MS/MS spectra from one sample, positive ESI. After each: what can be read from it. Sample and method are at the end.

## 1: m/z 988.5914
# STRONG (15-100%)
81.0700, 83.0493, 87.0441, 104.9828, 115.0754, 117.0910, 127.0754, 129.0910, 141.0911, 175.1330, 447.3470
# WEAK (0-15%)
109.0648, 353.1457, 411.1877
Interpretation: By mass alone: 87.0441 C4H7O2+, 83.0493 C5H7O+, 81.0700 C6H9+. Eluted at 9.0 min.

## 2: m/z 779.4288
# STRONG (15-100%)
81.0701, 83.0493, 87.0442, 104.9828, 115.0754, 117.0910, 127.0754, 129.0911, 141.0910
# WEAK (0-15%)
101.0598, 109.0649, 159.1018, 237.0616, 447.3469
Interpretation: By mass alone: 159.1018 C8H15O3+, 87.0442 C4H7O2+, 83.0493 C5H7O+, 81.0701 C6H9+. Eluted at 9.0 min.

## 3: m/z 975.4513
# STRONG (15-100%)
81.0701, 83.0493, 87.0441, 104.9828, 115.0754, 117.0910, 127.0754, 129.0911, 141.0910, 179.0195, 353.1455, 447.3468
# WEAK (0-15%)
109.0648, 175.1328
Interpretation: By mass alone: 87.0441 C4H7O2+, 83.0493 C5H7O+, 81.0701 C6H9+. Eluted at 9.1 min.

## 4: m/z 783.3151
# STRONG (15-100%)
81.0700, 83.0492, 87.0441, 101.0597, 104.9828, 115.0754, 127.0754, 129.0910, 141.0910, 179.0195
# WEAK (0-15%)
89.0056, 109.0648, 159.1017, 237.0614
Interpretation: By mass alone: 87.0441 C4H7O2+, 81.0700 C6H9+. Eluted at 9.1 min.

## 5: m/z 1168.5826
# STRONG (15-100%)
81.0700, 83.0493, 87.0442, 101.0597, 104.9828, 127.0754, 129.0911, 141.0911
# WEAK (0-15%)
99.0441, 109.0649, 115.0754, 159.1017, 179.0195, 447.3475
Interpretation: By mass alone: 109.0649 C7H9O+, 87.0442 C4H7O2+, 83.0493 C5H7O+, 81.0700 C6H9+. Eluted at 9.0 min.

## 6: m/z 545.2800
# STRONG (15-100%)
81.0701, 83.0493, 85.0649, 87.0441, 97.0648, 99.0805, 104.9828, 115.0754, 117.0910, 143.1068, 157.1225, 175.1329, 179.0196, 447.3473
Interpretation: By mass alone: 143.1068 C8H15O2+, 87.0441 C4H7O2+, 85.0649 C5H9O+, 83.0493 C5H7O+, 81.0701 C6H9+. Eluted at 8.9 min.

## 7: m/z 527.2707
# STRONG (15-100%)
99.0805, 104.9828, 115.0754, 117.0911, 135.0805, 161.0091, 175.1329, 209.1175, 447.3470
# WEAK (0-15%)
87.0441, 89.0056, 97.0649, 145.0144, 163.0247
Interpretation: By mass alone: 87.0441 C4H7O2+. Eluted at 9.1 min.

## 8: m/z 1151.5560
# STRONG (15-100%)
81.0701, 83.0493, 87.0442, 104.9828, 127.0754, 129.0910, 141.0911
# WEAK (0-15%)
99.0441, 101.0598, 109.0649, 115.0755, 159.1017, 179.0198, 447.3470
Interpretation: By mass alone: 159.1017 C8H15O3+, 115.0755 C6H11O2+, 87.0442 C4H7O2+, 83.0493 C5H7O+, 81.0701 C6H9+. Eluted at 9.0 min.

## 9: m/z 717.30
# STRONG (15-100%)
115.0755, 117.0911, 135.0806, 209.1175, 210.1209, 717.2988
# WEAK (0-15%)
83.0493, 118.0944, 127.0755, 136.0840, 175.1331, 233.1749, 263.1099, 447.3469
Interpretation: By mass alone: 127.0755 C7H11O2+, 115.0755 C6H11O2+, 83.0493 C5H7O+. Eluted at 8.8 min.

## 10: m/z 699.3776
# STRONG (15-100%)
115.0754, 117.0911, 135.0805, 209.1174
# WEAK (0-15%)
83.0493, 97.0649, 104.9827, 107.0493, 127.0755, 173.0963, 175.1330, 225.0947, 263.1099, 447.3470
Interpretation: By mass alone: 97.0649 C6H9O+, 83.0493 C5H7O+. Eluted at 8.8 min.

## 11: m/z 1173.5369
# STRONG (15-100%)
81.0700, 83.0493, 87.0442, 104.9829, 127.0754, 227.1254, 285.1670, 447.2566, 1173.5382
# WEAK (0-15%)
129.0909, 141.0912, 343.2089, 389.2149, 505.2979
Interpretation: By mass alone: 141.0912 C8H13O2+, 87.0442 C4H7O2+, 83.0493 C5H7O+, 81.0700 C6H9+. Eluted at 8.7 min.

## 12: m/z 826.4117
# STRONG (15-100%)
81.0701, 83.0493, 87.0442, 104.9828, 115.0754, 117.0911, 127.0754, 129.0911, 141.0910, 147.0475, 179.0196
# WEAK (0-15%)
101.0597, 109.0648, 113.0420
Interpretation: By mass alone: 87.0442 C4H7O2+, 83.0493 C5H7O+, 81.0701 C6H9+. Eluted at 9.0 min.

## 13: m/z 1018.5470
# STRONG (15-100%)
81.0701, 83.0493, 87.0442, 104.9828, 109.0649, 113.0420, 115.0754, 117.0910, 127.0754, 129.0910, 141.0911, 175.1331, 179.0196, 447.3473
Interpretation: By mass alone: 87.0442 C4H7O2+, 83.0493 C5H7O+, 81.0701 C6H9+. Eluted at 9.1 min.

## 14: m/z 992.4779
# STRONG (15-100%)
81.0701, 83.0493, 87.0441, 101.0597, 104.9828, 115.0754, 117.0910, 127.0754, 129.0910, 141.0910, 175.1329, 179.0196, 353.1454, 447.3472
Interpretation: By mass alone: 87.0441 C4H7O2+, 83.0493 C5H7O+, 81.0701 C6H9+. Eluted at 9.1 min.

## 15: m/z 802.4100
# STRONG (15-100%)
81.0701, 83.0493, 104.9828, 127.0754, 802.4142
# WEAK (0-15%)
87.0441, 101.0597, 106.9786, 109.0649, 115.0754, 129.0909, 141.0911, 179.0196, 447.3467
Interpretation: By mass alone: 87.0441 C4H7O2+, 83.0493 C5H7O+, 81.0701 C6H9+. Eluted at 9.1 min.

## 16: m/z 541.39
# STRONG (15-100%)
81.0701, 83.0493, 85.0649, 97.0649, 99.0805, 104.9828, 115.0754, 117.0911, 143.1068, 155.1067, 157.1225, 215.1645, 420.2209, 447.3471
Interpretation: By mass alone: 157.1225 C9H17O2+, 143.1068 C8H15O2+, 85.0649 C5H9O+, 83.0493 C5H7O+, 81.0701 C6H9+. Eluted at 8.8 min.

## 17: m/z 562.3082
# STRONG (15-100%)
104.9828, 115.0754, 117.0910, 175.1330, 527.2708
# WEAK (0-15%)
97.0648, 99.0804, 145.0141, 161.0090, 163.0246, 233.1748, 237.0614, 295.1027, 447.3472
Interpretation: By mass alone: 145.0141 C5H5O5+. Eluted at 9.1 min.

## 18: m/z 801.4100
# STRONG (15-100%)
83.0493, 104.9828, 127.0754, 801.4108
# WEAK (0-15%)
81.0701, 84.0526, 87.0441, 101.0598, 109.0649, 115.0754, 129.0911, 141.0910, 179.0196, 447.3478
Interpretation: By mass alone: 87.0441 C4H7O2+, 83.0493 C5H7O+, 81.0701 C6H9+. Eluted at 9.0 min.

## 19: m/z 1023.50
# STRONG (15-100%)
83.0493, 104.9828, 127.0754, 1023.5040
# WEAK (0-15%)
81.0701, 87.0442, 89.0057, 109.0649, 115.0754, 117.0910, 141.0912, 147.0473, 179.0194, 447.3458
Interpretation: By mass alone: 141.0912 C8H13O2+, 87.0442 C4H7O2+, 83.0493 C5H7O+, 81.0701 C6H9+. Eluted at 8.8 min.

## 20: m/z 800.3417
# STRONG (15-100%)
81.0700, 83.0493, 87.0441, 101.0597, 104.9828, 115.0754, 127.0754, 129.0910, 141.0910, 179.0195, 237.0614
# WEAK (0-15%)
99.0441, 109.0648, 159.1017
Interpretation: By mass alone: 87.0441 C4H7O2+, 83.0493 C5H7O+, 81.0700 C6H9+. Eluted at 9.1 min.

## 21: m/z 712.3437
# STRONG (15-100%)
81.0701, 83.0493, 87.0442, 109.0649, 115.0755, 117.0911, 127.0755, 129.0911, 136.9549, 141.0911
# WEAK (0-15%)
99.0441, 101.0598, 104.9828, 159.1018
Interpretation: By mass alone: 159.1018 C8H15O3+, 87.0442 C4H7O2+, 83.0493 C5H7O+, 81.0701 C6H9+. Eluted at 8.8 min.

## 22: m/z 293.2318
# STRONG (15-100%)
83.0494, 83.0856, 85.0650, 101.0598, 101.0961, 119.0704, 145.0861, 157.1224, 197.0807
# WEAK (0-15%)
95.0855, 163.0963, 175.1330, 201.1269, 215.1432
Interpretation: By mass alone: 119.0704 C5H11O3+, 85.0650 C5H9O+, 83.0856 C6H11+, 83.0494 C5H7O+. Eluted at 9.0 min.

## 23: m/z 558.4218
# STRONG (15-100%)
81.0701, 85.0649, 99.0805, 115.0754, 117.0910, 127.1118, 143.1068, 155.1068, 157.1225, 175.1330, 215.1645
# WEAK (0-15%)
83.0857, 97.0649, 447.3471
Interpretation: By mass alone: 157.1225 C9H17O2+, 85.0649 C5H9O+, 83.0857 C6H11+, 81.0701 C6H9+. Eluted at 8.8 min.

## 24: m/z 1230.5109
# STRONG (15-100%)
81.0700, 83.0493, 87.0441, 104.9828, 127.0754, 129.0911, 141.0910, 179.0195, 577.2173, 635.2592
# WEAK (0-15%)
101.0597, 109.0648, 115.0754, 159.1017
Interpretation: By mass alone: 87.0441 C4H7O2+, 83.0493 C5H7O+, 81.0700 C6H9+. Eluted at 9.1 min.

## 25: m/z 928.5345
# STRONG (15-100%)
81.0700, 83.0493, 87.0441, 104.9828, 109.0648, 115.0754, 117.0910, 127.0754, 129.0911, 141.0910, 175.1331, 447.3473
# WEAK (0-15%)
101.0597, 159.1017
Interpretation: By mass alone: 87.0441 C4H7O2+, 83.0493 C5H7O+, 81.0700 C6H9+. Eluted at 9.1 min.

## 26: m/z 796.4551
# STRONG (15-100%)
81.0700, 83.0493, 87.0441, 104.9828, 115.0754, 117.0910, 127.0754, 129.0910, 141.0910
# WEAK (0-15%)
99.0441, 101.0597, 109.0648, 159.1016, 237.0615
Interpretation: By mass alone: 87.0441 C4H7O2+, 83.0493 C5H7O+, 81.0700 C6H9+. Eluted at 9.1 min.

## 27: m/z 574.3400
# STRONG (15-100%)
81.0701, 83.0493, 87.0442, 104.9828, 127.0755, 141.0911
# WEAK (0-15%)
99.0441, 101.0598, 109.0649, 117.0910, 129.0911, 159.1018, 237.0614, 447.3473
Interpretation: By mass alone: 159.1018 C8H15O3+, 87.0442 C4H7O2+, 83.0493 C5H7O+, 81.0701 C6H9+. Eluted at 9.0 min.

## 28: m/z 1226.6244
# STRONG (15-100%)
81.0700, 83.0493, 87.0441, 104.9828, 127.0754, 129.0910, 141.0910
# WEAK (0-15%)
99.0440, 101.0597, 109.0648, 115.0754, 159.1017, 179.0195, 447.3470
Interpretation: By mass alone: 159.1017 C8H15O3+, 87.0441 C4H7O2+, 83.0493 C5H7O+, 81.0700 C6H9+. Eluted at 9.1 min.

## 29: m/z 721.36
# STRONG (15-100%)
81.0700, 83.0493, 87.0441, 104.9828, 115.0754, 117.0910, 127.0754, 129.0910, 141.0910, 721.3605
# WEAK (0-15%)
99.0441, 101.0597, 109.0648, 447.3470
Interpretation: By mass alone: 87.0441 C4H7O2+, 83.0493 C5H7O+, 81.0700 C6H9+. Eluted at 8.8 min.

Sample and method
Source given for the study: environmental samples
Instrument: Q Exactive
Preparation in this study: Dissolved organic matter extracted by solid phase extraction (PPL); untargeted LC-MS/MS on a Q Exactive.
Setting: coral reef incubation experiment
Extract: solid phase extraction PPL
Material: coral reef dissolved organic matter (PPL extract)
Study: Coral reef DOM - REACTOME Hawaii 2017
